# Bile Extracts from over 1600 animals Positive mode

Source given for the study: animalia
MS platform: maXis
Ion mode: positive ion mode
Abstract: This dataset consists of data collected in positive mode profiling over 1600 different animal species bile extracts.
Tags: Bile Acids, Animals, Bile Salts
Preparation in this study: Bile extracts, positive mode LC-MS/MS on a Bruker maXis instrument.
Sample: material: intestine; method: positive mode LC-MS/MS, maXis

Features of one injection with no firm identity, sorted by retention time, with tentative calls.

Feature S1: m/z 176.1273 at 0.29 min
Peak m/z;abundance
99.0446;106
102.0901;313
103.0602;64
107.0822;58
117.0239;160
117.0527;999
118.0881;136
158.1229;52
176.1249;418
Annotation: Ion formula probably C8H18NO3+. This ion alone may not settle the call. Some main peaks are unassigned, so the spectrum may be mixed.

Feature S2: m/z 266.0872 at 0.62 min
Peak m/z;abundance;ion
119.0139;65;
130.0496;101;C5H8NO3+ (loss of C5H4N4O)
133.0546;60;
136.0599;316;
148.0632;168;C8H8N2O+•
160.0430;106;
160.0602;173;C6H10NO4+ (loss of C4H2N4)
162.0432;96;
162.0731;109;
176.0513;58;
178.0670;108;
188.0559;999;C8H6N5O+ (loss of C2H6O3)
189.0239;89;
189.0545;152;
192.0515;347;C7H6N5O2+ (loss of C3H6O2)
220.0801;62;
222.0778;66;
234.0575;117;
Annotation: Ion formula probably C10H12N5O4+. (p = 0.53)

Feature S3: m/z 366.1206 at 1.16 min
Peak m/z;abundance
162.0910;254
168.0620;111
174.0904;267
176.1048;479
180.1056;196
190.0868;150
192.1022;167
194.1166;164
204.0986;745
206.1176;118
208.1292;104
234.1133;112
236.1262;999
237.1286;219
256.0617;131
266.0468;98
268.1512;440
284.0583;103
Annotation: Ranked ion formulas (unconfirmed): C14H24NO8S+, score 0.57. Under C14H24NO8S+: peaks explained: 284.0583 C12H14NO5S+, 266.0468 C12H12NO4S+, 256.0617 C11H14NO4S+, 236.1262 C13H18NO3+, 234.1133 C13H16NO3+, 206.1176 C12H16NO2+, 194.1166 C11H16NO2+, 192.1022 C11H14NO2+, 190.0868 C11H12NO2+, 180.1056 C7H18NO2S+, 174.0904 C11H12NO+, 162.0910 C10H12NO+.

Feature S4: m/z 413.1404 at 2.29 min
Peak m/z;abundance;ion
115.0356;55;
129.0525;36;
136.0603;999;
137.0632;148;
159.0875;41;C5H11N4O2+
162.0393;634;C5H8NO5+
163.0332;71;
165.0176;41;C8H5O4+
181.0316;41;
189.9646;40;
216.0641;38;
279.0526;40;
281.0951;139;
Annotation: Likely N6-Threonylcarbamoyladenosine, CC(O)C(NC(=O)Nc1ncnc2c1ncn2C1OC(CO)C(O)C1O)C(=O)O (C15H20N6O8, [M+H]+). Likely class: Purine nucleosides. (p = 0.73).
Structure candidates for C15H20N6O8 [M+H]+, most likely first: N6-Threonylcarbamoyladenosine, CC(O)C(NC(=O)Nc1ncnc2c1ncn2C1OC(CO)C(O)C1O)C(=O)O 73%; something else 27%

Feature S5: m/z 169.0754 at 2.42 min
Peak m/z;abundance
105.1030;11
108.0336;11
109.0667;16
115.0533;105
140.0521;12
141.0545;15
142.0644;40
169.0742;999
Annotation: Ranked ion formulas (unconfirmed): C11H9N2+, score 0.86. Top candidate: [M+H]+ of C11H8N2. Under C11H9N2+: fragments: 142.0644 C10H8N+, 115.0533 C9H7+. Neutral losses: HCN to 142.0644.

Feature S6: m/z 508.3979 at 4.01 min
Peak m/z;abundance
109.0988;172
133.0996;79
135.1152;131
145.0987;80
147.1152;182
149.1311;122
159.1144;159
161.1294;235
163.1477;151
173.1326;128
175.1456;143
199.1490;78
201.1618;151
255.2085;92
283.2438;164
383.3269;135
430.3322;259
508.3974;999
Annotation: Ion formula probably C30H54NO5+. A better scan would help confirm this.

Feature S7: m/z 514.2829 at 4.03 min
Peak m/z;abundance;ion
126.0200;249;
159.1160;107;C12H15+
199.1475;200;C15H19+
208.0600;132;C10H10NO4+
209.1293;146;
211.1470;101;C16H19+
225.1621;128;C17H21+
227.1419;401;C16H19O+
235.1468;147;C18H19+
253.1581;212;C18H21O+
317.2243;346;C24H29+ (loss of C2H15NO7S)
335.2353;999;C24H31O+ (loss of C2H13NO6S)
336.2387;240;
337.2448;110;
353.2462;326;C24H33O2+ (loss of C2H11NO5S)
460.2502;264;C26H38NO4S+ (loss of 3 H2O)
462.2605;107;
478.2612;163;C26H40NO5S+ (loss of 2 H2O)
Annotation: Likely 7-oxo-taurodeoxycholate, CC(CCC(=O)NCCS(=O)(=O)O)C1CCC2C3C(=O)CC4CC(O)CCC4(C)C3CC(O)C12C (C26H43NO7S, [M+H]+). Likely class: Steroids and steroid derivatives. (p = 0.70).
Structure candidates for C26H43NO7S [M+H]+, most likely first: 7-oxo-taurodeoxycholate, CC(CCC(=O)NCCS(=O)(=O)O)C1CCC2C3C(=O)CC4CC(O)CCC4(C)C3CC(O)C12C 70%; something else 30%

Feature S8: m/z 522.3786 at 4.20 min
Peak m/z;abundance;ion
104.0702;950;C4H10NO2+
107.0814;522;
109.1001;676;C8H13+
135.1158;608;C10H15+
147.1156;809;C11H15+
149.1308;685;
159.1172;438;C12H15+
161.1310;999;C12H17+
163.1466;792;C12H19+
173.1288;468;
175.1478;635;C13H19+
187.1511;472;
201.1586;463;
203.1784;429;C15H23+
215.1781;603;C16H23+
257.2256;438;C19H29+
283.2425;457;C21H31+
520.3583;519;
Annotation: Ion formula probably C30H52NO6+. (p = 0.84)

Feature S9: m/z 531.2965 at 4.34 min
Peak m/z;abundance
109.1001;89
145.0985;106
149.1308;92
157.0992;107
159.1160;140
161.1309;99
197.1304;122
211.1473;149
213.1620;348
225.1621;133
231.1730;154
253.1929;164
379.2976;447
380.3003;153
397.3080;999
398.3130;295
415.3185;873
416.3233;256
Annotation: Ion formula probably C27H47O8S+. A better scan would help confirm this. Some main peaks are unassigned, so the spectrum may be mixed.

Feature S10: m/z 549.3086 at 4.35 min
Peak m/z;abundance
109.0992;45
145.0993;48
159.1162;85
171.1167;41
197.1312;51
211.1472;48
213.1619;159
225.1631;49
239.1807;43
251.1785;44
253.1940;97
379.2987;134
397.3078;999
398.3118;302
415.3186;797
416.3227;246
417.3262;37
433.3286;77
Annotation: The ion is C27H49O9S+. A better scan would help confirm this. Some main peaks are unassigned, so the spectrum may be mixed.

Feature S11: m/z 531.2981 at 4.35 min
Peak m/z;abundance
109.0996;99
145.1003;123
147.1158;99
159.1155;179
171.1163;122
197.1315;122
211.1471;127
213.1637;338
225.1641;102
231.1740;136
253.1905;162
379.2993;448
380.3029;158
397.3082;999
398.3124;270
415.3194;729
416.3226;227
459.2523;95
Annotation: Ion formula probably C27H47O8S+. A better scan would help confirm this. Some main peaks are unassigned, so the spectrum may be mixed.

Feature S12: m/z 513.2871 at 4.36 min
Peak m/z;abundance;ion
145.0997;371;C11H13+
159.1125;326;
171.1164;304;C13H15+
183.1178;292;C14H15+
199.1478;390;C15H19+
209.1304;398;
211.1453;341;
213.1617;802;C16H21+
225.1647;275;C17H21+
227.1429;374;C16H19O+
253.1979;353;C16H29S+
319.2404;353;C24H31+ (loss of C3H14O7S)
337.2495;437;C24H33O+ (loss of C3H12O6S)
379.2979;763;
397.3077;999;
398.3083;320;
415.3186;550;C27H43O3+ (loss of H2O4S)
462.2635;625;
Annotation: The ion is C27H45O7S+. Likely class: Steroids and steroid derivatives. (p = 0.97)

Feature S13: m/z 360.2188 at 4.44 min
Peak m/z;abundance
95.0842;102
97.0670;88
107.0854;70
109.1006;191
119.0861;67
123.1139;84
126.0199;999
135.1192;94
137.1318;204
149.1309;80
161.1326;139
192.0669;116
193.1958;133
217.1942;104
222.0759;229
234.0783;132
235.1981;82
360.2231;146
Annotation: Fragments with one fitting formula: 161.1326 C12H17+, 137.1318 C10H17+, 119.0861 C9H11+, 109.1006 C8H13+, 107.0854 C8H11+.

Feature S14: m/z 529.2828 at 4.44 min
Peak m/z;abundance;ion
145.0985;256;
159.1192;208;C9H19S+
187.1468;134;C14H19+
213.1628;184;C16H21+
251.1787;255;C19H23+
253.1904;248;
267.1739;142;C19H23O+
269.1919;172;C16H29OS+
377.2843;319;C24H41OS+ (loss of C3H4O7)
379.3034;232;
395.2931;999;
396.2903;235;
397.3030;285;
413.3050;740;C24H45O3S+ (loss of C3O5)
414.3047;210;
415.3204;473;
431.3128;362;C27H43O4+ (loss of H2O4S)
432.3265;145;
Annotation: The ion is C27H45O8S+. Likely class: Steroids and steroid derivatives. (p = 0.92)

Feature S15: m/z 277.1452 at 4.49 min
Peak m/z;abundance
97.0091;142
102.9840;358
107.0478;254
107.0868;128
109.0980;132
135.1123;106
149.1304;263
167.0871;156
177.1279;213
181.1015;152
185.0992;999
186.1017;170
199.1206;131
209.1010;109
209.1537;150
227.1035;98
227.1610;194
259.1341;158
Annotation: Neutral losses: H2O to 259.1341.
